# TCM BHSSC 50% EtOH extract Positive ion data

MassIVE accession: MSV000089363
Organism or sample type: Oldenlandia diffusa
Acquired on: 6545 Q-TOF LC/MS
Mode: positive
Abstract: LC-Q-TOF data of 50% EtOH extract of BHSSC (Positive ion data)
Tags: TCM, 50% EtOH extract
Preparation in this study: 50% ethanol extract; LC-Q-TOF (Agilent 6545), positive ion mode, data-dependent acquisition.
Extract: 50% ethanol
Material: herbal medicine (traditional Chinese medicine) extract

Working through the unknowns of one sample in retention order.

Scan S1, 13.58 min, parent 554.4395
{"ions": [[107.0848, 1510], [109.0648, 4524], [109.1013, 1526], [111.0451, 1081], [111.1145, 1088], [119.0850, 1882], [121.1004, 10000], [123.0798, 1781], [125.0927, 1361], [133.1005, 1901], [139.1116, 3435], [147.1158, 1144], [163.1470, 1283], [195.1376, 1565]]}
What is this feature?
Best ion formula, uncertain: C32H60NO6+. Confidence 0.81.
Peak assignments: 107.0848 = C8H11+ | 109.0648 = C7H9O+ | 109.1013 = C8H13+ | 111.0451 = C6H7O2+ | 119.0850 = C9H11+ | 123.0798 = C8H11O+ | 139.1116 = C9H15O+ | 147.1158 = C11H15+ | 163.1470 = C12H19+ | 195.1376 = C12H19O2+

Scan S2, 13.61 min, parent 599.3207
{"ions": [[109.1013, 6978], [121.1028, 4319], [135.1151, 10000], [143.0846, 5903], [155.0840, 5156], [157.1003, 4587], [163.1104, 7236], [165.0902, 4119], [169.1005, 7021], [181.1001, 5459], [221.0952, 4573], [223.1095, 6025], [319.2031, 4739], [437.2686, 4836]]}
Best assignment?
Neutral losses: C6H10O5 to 437.2686. Low-mass fragments fit 169.1005 C13H13+, 109.1013 C8H13+. Ranked ion formulas (unconfirmed): C34H47O9+ 0.24. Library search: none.

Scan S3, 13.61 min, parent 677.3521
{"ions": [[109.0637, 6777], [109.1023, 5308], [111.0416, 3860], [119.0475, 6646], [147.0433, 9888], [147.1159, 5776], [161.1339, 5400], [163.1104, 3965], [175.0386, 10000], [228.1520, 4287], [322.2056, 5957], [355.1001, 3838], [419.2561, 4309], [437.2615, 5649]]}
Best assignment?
Best ion formula, uncertain: C36H53O12+. Confidence 0.54.
Peak assignments: 109.0637 = C7H9O+ | 119.0475 = C8H7O+ | 147.0433 = C9H7O2+ | 147.1159 = C11H15+ | 163.1104 = C11H15O+ | 175.0386 = C10H7O3+ | 355.1001 = C16H19O9+ | 419.2561 = C28H35O3+

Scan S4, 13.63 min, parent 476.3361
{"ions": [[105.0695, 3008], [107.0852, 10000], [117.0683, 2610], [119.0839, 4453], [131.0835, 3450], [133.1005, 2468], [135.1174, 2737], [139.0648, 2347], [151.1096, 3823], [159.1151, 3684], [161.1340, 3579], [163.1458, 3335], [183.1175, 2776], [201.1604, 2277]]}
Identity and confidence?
Best ion formula, uncertain: C28H46NO5+. Confidence 0.57.
Peak assignments: 105.0695 = C8H9+ | 107.0852 = C8H11+ | 117.0683 = C9H9+ | 119.0839 = C9H11+ | 135.1174 = C10H15+ | 159.1151 = C12H15+ | 183.1175 = C14H15+

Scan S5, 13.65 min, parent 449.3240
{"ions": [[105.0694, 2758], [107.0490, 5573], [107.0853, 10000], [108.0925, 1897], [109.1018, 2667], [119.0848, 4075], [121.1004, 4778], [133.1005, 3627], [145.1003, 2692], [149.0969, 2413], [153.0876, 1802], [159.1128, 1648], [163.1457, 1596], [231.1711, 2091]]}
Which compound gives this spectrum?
Low-mass fragments fit 109.1018 C8H13+, 107.0853 C8H11+, 105.0694 C8H9+. Ranked ion formulas (unconfirmed): C25H46NaO5+ 0.09. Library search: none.

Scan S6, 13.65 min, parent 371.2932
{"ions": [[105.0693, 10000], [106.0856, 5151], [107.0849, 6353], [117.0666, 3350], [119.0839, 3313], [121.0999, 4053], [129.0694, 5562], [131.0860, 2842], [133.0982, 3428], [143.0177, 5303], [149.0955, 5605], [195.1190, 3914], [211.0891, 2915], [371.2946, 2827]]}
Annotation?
Best ion formula, uncertain: C25H39O2+. Confidence 0.59.
Peak assignments: 105.0693 = C8H9+ | 107.0849 = C8H11+ | 119.0839 = C9H11+ | 129.0694 = C10H9+ | 131.0860 = C10H11+ | 149.0955 = C10H13O+ | 371.2946 = precursor

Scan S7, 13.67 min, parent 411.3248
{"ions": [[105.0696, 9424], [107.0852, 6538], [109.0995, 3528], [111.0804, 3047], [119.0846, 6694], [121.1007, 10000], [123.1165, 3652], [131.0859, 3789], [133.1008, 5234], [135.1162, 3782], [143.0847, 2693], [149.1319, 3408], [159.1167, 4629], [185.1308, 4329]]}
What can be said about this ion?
Best ion formula, uncertain: C28H43O2+. Confidence 0.54.
Peak assignments: 105.0696 = C8H9+ | 107.0852 = C8H11+ | 109.0995 = C8H13+ | 111.0804 = C7H11O+ | 119.0846 = C9H11+ | 123.1165 = C9H15+ | 131.0859 = C10H11+ | 135.1162 = C10H15+ | 143.0847 = C11H11+ | 149.1319 = C11H17+ | 159.1167 = C12H15+ | 185.1308 = C14H17+

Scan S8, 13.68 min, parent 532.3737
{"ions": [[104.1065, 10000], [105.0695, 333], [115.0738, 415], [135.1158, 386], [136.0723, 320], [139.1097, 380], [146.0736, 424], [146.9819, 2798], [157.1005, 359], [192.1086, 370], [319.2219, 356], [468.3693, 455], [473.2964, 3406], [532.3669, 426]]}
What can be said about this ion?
Tentatively the lipid LPC O-18:0 (C26H56NO6P, [M+Na]+). Confidence 0.54.
Peak assignments: 104.1065 = C5H14NO+ | 115.0738 = C6H11O2+ | 146.9819 = C2H5NaO4P+ | 473.2964 = C23H47NaO6P+ (loss of C3H9N) | 532.3669 = precursor

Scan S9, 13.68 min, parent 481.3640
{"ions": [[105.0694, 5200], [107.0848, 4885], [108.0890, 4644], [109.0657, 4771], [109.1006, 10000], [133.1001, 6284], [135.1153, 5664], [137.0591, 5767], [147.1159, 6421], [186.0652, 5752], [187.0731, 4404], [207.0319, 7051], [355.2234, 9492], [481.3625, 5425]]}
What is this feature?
Low-mass fragments fit 109.1006 C8H13+, 109.0657 C7H9O+, 105.0694 C8H9+. No formula scored well. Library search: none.

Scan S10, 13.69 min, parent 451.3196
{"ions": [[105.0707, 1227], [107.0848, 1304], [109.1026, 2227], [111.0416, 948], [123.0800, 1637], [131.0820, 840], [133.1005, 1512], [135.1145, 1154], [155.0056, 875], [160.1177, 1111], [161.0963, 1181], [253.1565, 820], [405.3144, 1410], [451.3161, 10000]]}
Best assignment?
Best ion formula, uncertain: C30H43O3+.

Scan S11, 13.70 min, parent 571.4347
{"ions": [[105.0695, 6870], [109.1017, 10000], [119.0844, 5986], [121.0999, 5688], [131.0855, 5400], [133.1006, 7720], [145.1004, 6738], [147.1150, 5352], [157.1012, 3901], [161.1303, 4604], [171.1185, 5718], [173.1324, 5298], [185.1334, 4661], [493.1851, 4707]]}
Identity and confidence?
Best ion formula, uncertain: C36H59O5+. Confidence 0.54.
Peak assignments: 105.0695 = C8H9+ | 109.1017 = C8H13+ | 119.0844 = C9H11+ | 131.0855 = C10H11+ | 145.1004 = C11H13+ | 147.1150 = C11H15+ | 157.1012 = C12H13+ | 173.1324 = C13H17+ | 185.1334 = C14H17+

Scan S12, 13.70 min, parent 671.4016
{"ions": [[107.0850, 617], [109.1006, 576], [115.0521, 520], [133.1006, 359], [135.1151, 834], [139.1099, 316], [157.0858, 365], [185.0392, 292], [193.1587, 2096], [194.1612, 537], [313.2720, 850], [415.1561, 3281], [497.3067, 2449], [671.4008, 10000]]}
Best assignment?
Low-mass fragments fit 109.1006 C8H13+, 107.0850 C8H11+. No formula scored well. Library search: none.

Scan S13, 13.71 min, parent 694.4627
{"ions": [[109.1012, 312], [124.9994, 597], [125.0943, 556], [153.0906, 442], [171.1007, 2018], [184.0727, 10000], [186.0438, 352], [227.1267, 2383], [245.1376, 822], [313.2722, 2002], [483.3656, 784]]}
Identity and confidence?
Best ion formula, uncertain: C35H69NO10P+. Confidence 0.57.
Ranked candidates for C35H69NO10P [M]+: CCCCCCCCCCCC(=O)OC1C(COP(=O)(O)OCC[N+](C)(C)C)OC(OC)C1OC(=O)CCCCCCCCCCC 0.16 | none of these 0.84
Peak assignments: 124.9994 = C2H6O4P+ | 125.0943 = C8H13O+ | 153.0906 = C9H13O2+ | 171.1007 = C9H15O3+ | 184.0727 = C5H15NO4P+ | 227.1267 = C12H19O4+ | 245.1376 = C12H21O5+ | 313.2722 = C19H37O3+ | 483.3656 = C28H51O6+

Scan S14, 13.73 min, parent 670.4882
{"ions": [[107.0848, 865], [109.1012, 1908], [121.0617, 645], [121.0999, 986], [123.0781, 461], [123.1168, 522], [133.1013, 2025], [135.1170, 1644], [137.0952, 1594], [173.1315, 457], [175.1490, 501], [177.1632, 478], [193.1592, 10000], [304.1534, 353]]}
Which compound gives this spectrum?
Low-mass fragments fit 135.1170 C10H15+, 123.1168 C9H15+, 109.1012 C8H13+. No formula scored well. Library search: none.

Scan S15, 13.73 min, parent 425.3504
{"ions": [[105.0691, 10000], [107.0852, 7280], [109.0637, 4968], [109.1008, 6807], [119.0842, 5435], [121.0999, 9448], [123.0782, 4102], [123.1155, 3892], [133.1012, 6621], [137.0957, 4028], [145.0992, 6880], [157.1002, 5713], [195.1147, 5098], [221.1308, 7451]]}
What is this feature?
Low-mass fragments fit 109.1008 C8H13+, 107.0852 C8H11+. No formula scored well. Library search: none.
